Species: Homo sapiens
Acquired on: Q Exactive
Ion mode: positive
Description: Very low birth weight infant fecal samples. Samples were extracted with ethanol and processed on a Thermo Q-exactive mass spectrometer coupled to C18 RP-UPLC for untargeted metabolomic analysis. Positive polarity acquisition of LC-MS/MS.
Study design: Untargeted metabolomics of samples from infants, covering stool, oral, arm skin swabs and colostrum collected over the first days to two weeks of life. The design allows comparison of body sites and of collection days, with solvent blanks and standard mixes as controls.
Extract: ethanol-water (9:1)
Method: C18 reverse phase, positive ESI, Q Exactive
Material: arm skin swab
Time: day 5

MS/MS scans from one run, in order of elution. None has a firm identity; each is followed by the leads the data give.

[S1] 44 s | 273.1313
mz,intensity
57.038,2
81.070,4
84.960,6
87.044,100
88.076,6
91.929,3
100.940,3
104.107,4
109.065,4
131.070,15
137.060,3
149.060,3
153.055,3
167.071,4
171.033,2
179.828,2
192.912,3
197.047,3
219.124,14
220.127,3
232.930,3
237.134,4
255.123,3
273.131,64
Best ion formula, uncertain: C11H22NaO6+. Estimated probability 0.57.
Peaks:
m/z 273.131 precursor
m/z 219.124 C10H19O5+ (CH3NaO lost)
m/z 131.070 C6H11O3+
m/z 87.044 C4H7O2+
m/z 81.070 C6H9+

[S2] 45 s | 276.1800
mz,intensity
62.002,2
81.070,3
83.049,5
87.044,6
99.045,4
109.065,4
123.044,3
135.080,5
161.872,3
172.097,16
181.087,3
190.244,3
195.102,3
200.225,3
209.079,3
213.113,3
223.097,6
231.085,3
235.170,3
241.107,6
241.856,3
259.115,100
Best ion formula, uncertain: C13H26NO5+. Another ion of the same compound would help confirm this. Much of the strong signal is not assigned to this ion.

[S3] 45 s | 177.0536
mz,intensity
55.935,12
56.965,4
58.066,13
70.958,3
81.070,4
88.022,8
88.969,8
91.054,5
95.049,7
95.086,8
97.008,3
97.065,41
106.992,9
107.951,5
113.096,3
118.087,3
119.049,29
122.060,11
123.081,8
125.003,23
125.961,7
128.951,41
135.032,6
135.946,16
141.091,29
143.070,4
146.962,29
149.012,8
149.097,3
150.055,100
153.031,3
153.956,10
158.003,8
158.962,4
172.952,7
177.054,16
Likely calcium adduct ion: CaC4H13N2O3+. Estimated probability 0.71.

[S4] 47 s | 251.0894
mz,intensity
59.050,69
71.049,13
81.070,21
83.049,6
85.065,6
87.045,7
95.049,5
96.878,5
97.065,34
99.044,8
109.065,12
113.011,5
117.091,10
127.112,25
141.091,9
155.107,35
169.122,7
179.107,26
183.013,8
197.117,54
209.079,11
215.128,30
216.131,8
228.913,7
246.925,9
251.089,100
Losses from the precursor: C2H2O to 209.079. Low-mass fragments fit 109.065 C7H9O+, 87.045 C4H7O2+, 85.065 C5H9O+, 83.049 C5H7O+, 81.070 C6H9+, 71.049 C4H7O+, 59.050 C3H7O+.

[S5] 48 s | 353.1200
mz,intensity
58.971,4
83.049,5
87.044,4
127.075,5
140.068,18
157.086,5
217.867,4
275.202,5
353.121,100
Best ion formula, uncertain: C15H22NaO8+. A better scan would help confirm this.

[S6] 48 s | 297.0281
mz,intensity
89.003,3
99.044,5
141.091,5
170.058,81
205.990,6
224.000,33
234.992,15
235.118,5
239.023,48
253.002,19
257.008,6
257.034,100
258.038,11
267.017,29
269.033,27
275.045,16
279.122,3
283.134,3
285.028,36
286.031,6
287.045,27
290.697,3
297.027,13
Losses from the precursor: CO to 269.033, CH2O to 267.017. Candidate ion formulas, none certain: C11H10N2O6P+, score 0.12.

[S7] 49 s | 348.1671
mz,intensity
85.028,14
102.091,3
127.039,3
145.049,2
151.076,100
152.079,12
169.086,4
[M+NH4]+ of C15H22O8; probably COc1cc(CCO)ccc1OC1OC(CO)C(O)C(O)C1O or a near isomer. Likely class: Organooxygen compounds. Estimated probability 0.80.
Chance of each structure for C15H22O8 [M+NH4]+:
COc1cc(CCO)ccc1OC1OC(CO)C(O)C(O)C1O 0.12
COc1cc(CCOC2OC(CO)C(O)C(O)C2O)ccc1O 0.08
COc1ccc(CCO)cc1OC1OC(CO)C(O)C(O)C1O (in silico) 0.03
not listed 0.77
Peaks:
m/z 151.076 C9H11O2+
m/z 85.028 C4H5O2+

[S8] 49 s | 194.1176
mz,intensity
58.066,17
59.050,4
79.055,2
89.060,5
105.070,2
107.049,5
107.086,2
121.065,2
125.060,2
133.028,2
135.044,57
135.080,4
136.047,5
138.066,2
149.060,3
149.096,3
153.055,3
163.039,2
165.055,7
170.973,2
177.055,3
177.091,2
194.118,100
C11H16NO2+; most likely C11H15NO2 as [M+H]+. No structure assigned. Estimated probability 0.83.
Peaks:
m/z 194.118 precursor
m/z 149.096 C10H13O+ (CH3NO lost)
m/z 149.060 C9H9O2+ (C2H7N lost)
m/z 135.080 C9H11O+ (C2H5NO lost)
m/z 135.044 C8H7O2+ (C3H9N lost)
m/z 107.049 C7H7O+ (C4H9NO lost)
m/z 59.050 C3H7O+
m/z 58.066 C3H8N+
